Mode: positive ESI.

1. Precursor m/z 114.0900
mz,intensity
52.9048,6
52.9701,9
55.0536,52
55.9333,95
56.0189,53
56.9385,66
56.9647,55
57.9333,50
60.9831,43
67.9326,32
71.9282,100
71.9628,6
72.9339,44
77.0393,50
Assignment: Likely inorganic or metal-containing ion. Retention 11.4 min.

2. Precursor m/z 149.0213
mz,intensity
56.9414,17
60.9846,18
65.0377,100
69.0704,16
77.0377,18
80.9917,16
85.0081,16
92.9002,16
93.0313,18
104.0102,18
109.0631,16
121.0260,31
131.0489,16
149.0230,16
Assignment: Ion formula probably C8H5O3+. Much of the strong signal is not assigned to this ion. Retention 11.4 min.

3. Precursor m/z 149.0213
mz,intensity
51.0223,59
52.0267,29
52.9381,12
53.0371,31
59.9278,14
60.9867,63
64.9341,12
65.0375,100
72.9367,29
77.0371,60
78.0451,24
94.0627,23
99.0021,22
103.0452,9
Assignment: Ion formula probably C8H5O3+. Retention 11.4 min.

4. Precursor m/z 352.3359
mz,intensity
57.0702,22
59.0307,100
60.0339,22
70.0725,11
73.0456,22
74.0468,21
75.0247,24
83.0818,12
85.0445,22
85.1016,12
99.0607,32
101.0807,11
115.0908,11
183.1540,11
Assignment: Low-mass fragments fit 101.0807 C3H9N4+, 57.0702 C4H9+. Retention 11.5 min.

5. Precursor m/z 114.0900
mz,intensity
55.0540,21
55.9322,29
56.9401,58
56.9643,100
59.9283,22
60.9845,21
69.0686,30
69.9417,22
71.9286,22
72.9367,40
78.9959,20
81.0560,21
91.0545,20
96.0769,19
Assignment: Ion formula probably C6H12NO+. Much of the strong signal is not assigned to this ion. Retention 11.5 min.

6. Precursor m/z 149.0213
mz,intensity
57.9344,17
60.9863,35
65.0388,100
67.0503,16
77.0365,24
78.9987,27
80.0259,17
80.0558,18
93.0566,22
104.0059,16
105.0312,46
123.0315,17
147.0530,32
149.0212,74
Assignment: Ion formula probably C8H5O3+. A better scan would help confirm this. Much of the strong signal is not assigned to this ion. Retention 11.5 min.

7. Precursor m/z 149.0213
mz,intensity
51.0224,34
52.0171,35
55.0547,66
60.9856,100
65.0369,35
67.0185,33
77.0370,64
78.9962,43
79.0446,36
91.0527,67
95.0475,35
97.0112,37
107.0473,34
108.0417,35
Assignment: Ion formula probably C8H5O3+. A better scan would help confirm this. Much of the strong signal is not assigned to this ion. Retention 11.5 min.

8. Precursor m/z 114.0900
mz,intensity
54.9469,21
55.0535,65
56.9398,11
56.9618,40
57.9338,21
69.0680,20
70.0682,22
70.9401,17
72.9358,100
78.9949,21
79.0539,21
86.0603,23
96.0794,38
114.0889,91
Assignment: Composition C6H12NO+; not identified further. A better scan would help confirm this. Much of the strong signal is not assigned to this ion. Retention 11.6 min.

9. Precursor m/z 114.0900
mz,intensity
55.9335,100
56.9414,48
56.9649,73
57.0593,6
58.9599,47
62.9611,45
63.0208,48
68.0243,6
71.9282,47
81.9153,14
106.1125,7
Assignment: Composition C6H12NO+; not identified further. A better scan would help confirm this. Much of the strong signal is not assigned to this ion. Retention 11.6 min.

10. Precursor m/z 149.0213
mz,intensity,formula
56.9639,9,
60.9844,11,
65.0374,100,C5H5+
78.9961,9,
88.0124,25,
91.0541,9,
93.0682,9,
99.0014,10,
105.0351,19,
106.0361,9,
108.0581,10,
109.0274,9,
121.0270,25,C7H5O2+
149.0189,10,
Assignment: Ion formula probably C8H5O3+. Retention 11.6 min.

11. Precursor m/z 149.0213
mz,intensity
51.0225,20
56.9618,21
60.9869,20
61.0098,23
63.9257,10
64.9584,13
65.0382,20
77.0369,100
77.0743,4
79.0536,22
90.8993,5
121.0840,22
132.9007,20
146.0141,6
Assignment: Low-mass fragments fit 65.0382 C5H5+, 51.0225 C4H3+. Ranked ion formulas (unconfirmed): C8H5O3+ 0.45. Retention 11.6 min.

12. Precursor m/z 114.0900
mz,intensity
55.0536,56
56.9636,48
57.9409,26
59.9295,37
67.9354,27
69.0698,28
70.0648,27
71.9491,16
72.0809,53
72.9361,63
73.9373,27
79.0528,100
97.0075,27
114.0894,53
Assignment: Ion C6H12NO+, likely [M+H]+ of C6H11NO; structure open. Retention 11.7 min.

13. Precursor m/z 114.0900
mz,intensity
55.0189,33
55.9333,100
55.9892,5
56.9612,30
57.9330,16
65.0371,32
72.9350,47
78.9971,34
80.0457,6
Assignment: Ion formula probably C6H12NO+. A better scan would help confirm this. Much of the strong signal is not assigned to this ion. Retention 11.7 min.

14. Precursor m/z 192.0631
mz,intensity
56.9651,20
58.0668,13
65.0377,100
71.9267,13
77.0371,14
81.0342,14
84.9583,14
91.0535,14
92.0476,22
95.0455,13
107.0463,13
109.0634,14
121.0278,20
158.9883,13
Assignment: Ion formula probably C10H10NO3+. A better scan would help confirm this. Retention 11.8 min.

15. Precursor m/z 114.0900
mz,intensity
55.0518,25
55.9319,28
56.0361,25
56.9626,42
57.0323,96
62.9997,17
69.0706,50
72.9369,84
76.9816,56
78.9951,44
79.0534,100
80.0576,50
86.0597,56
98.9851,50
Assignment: Ion C6H12NO+, likely [M+H]+ of C6H11NO; structure open. Much of the strong signal is not assigned to this ion. Retention 11.8 min.

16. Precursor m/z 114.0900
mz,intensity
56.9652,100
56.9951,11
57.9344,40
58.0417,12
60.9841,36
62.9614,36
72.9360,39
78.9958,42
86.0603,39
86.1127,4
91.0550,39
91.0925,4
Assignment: Composition C6H12NO+; not identified further. A better scan would help confirm this. Much of the strong signal is not assigned to this ion. Retention 11.8 min.

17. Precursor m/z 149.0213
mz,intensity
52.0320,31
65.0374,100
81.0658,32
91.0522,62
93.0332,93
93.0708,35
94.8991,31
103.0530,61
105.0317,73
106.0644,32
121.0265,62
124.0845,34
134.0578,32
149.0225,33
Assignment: Ion formula probably C8H5O3+. A better scan would help confirm this. Much of the strong signal is not assigned to this ion. Retention 11.8 min.

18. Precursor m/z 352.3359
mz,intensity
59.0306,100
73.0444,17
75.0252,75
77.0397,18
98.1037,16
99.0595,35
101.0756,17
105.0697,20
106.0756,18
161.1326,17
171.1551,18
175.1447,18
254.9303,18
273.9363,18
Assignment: Low-mass fragments fit 105.0697 C8H9+. Retention 11.9 min.

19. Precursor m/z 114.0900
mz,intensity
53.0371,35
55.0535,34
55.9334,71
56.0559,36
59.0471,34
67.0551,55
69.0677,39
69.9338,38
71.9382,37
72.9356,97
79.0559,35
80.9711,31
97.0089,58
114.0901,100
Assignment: Ion formula probably C6H12NO+. Much of the strong signal is not assigned to this ion. Retention 11.9 min.

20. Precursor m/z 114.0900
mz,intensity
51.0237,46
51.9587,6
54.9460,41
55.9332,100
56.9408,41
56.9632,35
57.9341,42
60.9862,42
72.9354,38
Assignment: Likely inorganic or metal-containing ion. Retention 11.9 min.

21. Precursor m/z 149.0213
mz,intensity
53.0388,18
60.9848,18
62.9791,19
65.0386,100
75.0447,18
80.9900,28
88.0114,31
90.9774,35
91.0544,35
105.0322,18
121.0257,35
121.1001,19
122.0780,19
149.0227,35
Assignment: Ion formula probably C8H5O3+. A better scan would help confirm this. Much of the strong signal is not assigned to this ion. Retention 12.0 min.

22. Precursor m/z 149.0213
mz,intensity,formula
51.0230,33,C4H3+
53.0012,32,C3HO+
53.0368,35,
57.9326,29,
58.0736,10,
60.9856,66,
61.0082,5,
65.0370,100,C5H5+
65.0714,5,
77.0376,68,C6H5+
77.0748,4,
103.0508,36,
Assignment: Ion formula probably C8H5O3+. Retention 12.0 min.

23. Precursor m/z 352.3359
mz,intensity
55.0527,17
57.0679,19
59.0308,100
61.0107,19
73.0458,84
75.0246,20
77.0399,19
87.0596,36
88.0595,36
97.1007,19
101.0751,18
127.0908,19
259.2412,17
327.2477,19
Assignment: Low-mass fragments fit 97.1007 C7H13+. Retention 12.0 min.

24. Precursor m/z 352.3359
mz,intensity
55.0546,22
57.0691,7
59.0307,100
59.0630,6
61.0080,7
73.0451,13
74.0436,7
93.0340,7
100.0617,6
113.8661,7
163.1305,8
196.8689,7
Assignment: Low-mass fragments fit 57.0691 C4H9+, 55.0546 C4H7+. Retention 12.0 min.

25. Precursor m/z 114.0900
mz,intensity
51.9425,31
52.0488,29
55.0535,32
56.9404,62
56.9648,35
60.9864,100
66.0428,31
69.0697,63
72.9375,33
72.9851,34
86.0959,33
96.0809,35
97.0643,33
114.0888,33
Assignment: Ion C6H12NO+, likely [M+H]+ of C6H11NO; structure open. Much of the strong signal is not assigned to this ion. Retention 12.0 min.

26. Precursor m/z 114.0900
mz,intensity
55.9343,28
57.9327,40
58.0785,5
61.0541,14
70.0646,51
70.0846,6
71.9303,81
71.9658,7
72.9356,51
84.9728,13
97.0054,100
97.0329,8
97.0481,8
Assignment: Ion formula probably C6H12NO+. Much of the strong signal is not assigned to this ion. Retention 12.1 min.

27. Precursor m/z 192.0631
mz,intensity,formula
78.0408,11,
91.0560,12,
93.0326,11,C6H5O+
107.0457,19,
109.0633,11,C7H9O+
120.0424,88,C7H6NO+
121.0272,100,C7H5O2+
132.0026,11,
134.8923,11,
149.0129,11,
149.0827,11,
152.9009,18,
162.0553,31,
192.0631,20,C10H10NO3+ (precursor)
Assignment: Ion C10H10NO3+, likely [M+H]+ of C10H9NO3; structure open. A better scan would help confirm this. Retention 12.1 min.

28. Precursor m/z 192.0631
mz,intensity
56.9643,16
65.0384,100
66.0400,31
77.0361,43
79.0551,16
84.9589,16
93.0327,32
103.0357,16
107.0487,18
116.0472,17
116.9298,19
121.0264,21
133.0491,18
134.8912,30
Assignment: Ion formula probably C10H10NO3+. A better scan would help confirm this. Much of the strong signal is not assigned to this ion. Retention 12.1 min.

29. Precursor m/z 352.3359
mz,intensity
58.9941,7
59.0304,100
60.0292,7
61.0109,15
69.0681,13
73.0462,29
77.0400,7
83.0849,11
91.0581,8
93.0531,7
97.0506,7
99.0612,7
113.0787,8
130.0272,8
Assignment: Low-mass fragments fit 93.0531 C3H9O3+, 83.0849 C6H11+. Retention 12.1 min.

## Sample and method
Acquired on: 6520 Quadrupole Time-of-Flight LC/MS
Sample: run type: blank
Dataset: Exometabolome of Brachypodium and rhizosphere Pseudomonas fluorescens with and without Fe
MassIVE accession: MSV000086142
